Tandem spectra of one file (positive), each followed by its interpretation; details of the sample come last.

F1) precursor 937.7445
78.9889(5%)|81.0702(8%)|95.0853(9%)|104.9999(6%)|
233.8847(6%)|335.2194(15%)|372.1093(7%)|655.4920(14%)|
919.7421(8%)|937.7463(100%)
Best ion formula, uncertain: C54H101N2O10+. (p = 0.57). RT = 22.6 min.
Annotated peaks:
- m/z 81.0702 C6H9+
- m/z 95.0853 C7H11+
- m/z 335.2194 C15H31N2O6+
- m/z 655.4920 C36H67N2O8+
- m/z 937.7463 C54H101N2O10+ precursor
Candidates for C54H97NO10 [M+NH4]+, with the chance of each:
- CCCCCC=CCCC=CC(O)C(COC1OC(CO)C(O)C(O)C1O)NC(=O)CCCCCCCCCC=CCC=CCCCCCOC(=O)CCCCCCCCCCCCC, p=21%
- CCCCCCCCC=CCC=CCC(O)C(=O)NC(COC1OC(CO)C(O)C(O)C1OC(=O)CCCCCC=CCCCCCCCC)C(O)C=CCCCCCCCCCCC, p=4%
- CCCCCC=CCCC=CC(O)C(COC1OC(CO)C(O)C(O)C1O)NC(=O)CCCCCCCC=CCCCCCOC(=O)CCCCCCCC=CCCCCCCCCC, p=3%
- other, p=72%

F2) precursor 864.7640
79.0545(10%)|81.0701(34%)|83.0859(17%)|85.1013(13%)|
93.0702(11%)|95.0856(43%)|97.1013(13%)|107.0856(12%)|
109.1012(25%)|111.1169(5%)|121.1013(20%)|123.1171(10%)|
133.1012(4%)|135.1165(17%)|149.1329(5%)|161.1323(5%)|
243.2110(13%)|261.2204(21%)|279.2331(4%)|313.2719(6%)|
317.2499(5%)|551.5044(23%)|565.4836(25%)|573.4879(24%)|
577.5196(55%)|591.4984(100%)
Best ion formula, uncertain: C53H102NO7+. RT = 22.5 min.
Annotated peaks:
- m/z 79.0545 C6H7+
- m/z 81.0701 C6H9+
- m/z 83.0859 C6H11+
- m/z 85.1013 C6H13+
- m/z 93.0702 C7H9+
- m/z 95.0856 C7H11+
- m/z 97.1013 C7H13+
- m/z 107.0856 C8H11+
- m/z 109.1012 C8H13+
- m/z 111.1169 C8H15+
- m/z 121.1013 C9H13+
- m/z 123.1171 C9H15+
- m/z 133.1012 C10H13+
- m/z 135.1165 C10H15+
- m/z 149.1329 C11H17+
- m/z 161.1323 C12H17+
- m/z 243.2110 C18H27+
- m/z 261.2204 C18H29O+
- m/z 279.2331 C18H31O2+
- m/z 551.5044 C35H67O4+
- m/z 565.4836 C35H65O5+
- m/z 577.5196 C37H69O4+
- m/z 591.4984 C37H67O5+

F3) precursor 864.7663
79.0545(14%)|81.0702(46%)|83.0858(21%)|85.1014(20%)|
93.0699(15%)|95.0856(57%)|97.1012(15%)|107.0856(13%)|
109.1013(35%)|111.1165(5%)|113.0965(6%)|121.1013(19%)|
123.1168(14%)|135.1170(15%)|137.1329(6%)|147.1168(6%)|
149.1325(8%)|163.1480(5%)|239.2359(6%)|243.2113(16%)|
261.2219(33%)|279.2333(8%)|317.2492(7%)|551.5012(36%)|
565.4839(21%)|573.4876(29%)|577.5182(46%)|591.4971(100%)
Best ion formula, uncertain: C53H102NO7+. RT = 22.5 min.
Annotated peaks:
- m/z 79.0545 C6H7+
- m/z 81.0702 C6H9+
- m/z 83.0858 C6H11+
- m/z 85.1014 C6H13+
- m/z 93.0699 C7H9+
- m/z 95.0856 C7H11+
- m/z 97.1012 C7H13+
- m/z 107.0856 C8H11+
- m/z 109.1013 C8H13+
- m/z 111.1165 C8H15+
- m/z 113.0965 C7H13O+
- m/z 121.1013 C9H13+
- m/z 123.1168 C9H15+
- m/z 135.1170 C10H15+
- m/z 137.1329 C10H17+
- m/z 147.1168 C11H15+
- m/z 149.1325 C11H17+
- m/z 163.1480 C12H19+
- m/z 239.2359 C16H31O+
- m/z 243.2113 C18H27+
- m/z 261.2219 C18H29O+
- m/z 279.2333 C18H31O2+
- m/z 317.2492 C21H33O2+
- m/z 551.5012 C35H67O4+
- m/z 565.4839 C35H65O5+
- m/z 577.5182 C37H69O4+
- m/z 591.4971 C37H67O5+

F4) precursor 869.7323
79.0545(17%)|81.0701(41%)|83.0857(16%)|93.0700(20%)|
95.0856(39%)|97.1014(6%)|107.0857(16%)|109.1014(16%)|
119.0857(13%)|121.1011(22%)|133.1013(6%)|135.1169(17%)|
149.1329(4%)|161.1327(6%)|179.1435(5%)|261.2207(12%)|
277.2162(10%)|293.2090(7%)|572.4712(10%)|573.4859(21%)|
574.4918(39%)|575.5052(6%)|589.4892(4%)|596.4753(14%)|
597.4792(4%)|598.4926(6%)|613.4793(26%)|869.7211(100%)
Fragments with one fitting formula: 161.1327 C12H17+, 149.1329 C11H17+, 135.1169 C10H15+, 133.1013 C10H13+, 121.1011 C9H13+, 119.0857 C9H11+, 109.1014 C8H13+, 107.0857 C8H11+, 97.1014 C7H13+, 95.0856 C7H11+, 93.0700 C7H9+, 83.0857 C6H11+, 81.0701 C6H9+, 79.0545 C6H7+. RT = 22.5 min

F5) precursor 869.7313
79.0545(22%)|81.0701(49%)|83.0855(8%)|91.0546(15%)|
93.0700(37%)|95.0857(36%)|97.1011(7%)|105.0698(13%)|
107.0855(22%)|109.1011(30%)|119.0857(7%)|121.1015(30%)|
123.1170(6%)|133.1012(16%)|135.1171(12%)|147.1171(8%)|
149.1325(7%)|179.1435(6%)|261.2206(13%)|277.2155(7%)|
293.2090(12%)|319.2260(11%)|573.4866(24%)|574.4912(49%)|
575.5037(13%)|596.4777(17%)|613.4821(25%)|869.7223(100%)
Fragments with one fitting formula: 149.1325 C11H17+, 147.1171 C11H15+, 135.1171 C10H15+, 133.1012 C10H13+, 123.1170 C9H15+, 121.1015 C9H13+, 119.0857 C9H11+, 109.1011 C8H13+, 107.0855 C8H11+, 105.0698 C8H9+, 97.1011 C7H13+, 95.0857 C7H11+, 93.0700 C7H9+, 91.0546 C7H7+, 83.0855 C6H11+, 81.0701 C6H9+, 79.0545 C6H7+. Commonly read as 91.0546 (benzyl or tropylium), though other structures fit. RT = 22.6 min

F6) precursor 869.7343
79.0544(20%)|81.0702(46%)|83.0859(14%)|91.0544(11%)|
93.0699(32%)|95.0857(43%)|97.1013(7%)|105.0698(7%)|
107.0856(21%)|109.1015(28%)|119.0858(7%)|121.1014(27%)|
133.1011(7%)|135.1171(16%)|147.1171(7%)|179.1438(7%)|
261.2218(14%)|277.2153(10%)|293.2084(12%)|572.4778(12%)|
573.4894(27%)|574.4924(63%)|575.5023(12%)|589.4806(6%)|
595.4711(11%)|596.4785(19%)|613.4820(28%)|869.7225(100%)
Fragments with one fitting formula: 147.1171 C11H15+, 135.1171 C10H15+, 133.1011 C10H13+, 121.1014 C9H13+, 119.0858 C9H11+, 109.1015 C8H13+, 107.0856 C8H11+, 105.0698 C8H9+, 97.1013 C7H13+, 95.0857 C7H11+, 93.0699 C7H9+, 91.0544 C7H7+, 83.0859 C6H11+, 81.0702 C6H9+, 79.0544 C6H7+. Commonly read as 91.0544 (benzyl or tropylium), though other structures fit. RT = 22.6 min

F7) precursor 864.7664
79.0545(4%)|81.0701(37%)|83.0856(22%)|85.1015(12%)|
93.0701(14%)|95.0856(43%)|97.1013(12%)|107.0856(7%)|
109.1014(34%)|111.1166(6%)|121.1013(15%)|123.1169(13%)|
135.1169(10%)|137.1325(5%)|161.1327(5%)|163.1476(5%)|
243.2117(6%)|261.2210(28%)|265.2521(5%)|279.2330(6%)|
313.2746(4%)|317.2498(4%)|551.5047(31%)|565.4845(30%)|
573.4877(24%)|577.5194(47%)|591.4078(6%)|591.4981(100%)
Best ion formula, uncertain: C53H102NO7+. RT = 22.6 min.
Annotated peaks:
- m/z 79.0545 C6H7+
- m/z 81.0701 C6H9+
- m/z 83.0856 C6H11+
- m/z 85.1015 C6H13+
- m/z 93.0701 C7H9+
- m/z 95.0856 C7H11+
- m/z 97.1013 C7H13+
- m/z 107.0856 C8H11+
- m/z 109.1014 C8H13+
- m/z 111.1166 C8H15+
- m/z 121.1013 C9H13+
- m/z 123.1169 C9H15+
- m/z 135.1169 C10H15+
- m/z 137.1325 C10H17+
- m/z 161.1327 C12H17+
- m/z 163.1476 C12H19+
- m/z 243.2117 C18H27+
- m/z 261.2210 C18H29O+
- m/z 265.2521 C18H33O+
- m/z 279.2330 C18H31O2+
- m/z 313.2746 C19H37O3+
- m/z 551.5047 C35H67O4+
- m/z 565.4845 C35H65O5+
- m/z 577.5194 C37H69O4+
- m/z 591.4981 C37H67O5+

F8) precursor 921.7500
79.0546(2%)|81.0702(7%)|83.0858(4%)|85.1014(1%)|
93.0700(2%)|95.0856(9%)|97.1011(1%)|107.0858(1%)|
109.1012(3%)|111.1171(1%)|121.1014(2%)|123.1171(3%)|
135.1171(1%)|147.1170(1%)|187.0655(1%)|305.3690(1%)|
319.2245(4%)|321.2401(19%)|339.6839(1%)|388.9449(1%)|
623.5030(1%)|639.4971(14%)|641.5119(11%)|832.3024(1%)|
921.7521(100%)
Best ion formula, uncertain: C57H102NaO7+. RT = 22.6 min.
Annotated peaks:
- m/z 79.0546 C6H7+
- m/z 81.0702 C6H9+
- m/z 83.0858 C6H11+
- m/z 85.1014 C6H13+
- m/z 93.0700 C7H9+
- m/z 95.0856 C7H11+
- m/z 97.1011 C7H13+
- m/z 107.0858 C8H11+
- m/z 109.1012 C8H13+
- m/z 111.1171 C8H15+
- m/z 121.1014 C9H13+
- m/z 123.1171 C9H15+
- m/z 135.1171 C10H15+
- m/z 147.1170 C11H15+
- m/z 319.2245 C18H32NaO3+
- m/z 321.2401 C18H34NaO3+
- m/z 921.7521 C57H102NaO7+ precursor

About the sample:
Organism or sample type: Serratia plymuthica
Mass spectrometer: Q-Exactive
Study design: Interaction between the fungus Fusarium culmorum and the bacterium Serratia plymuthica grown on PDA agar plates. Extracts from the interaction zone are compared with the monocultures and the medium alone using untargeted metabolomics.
Preparation in this study: Extracts from PDA agar plates; untargeted LC-MS/MS on a Q-Exactive.
Treatment: monoculture
Medium: PDA agar
Project: Fusarium - Serratia Interaction
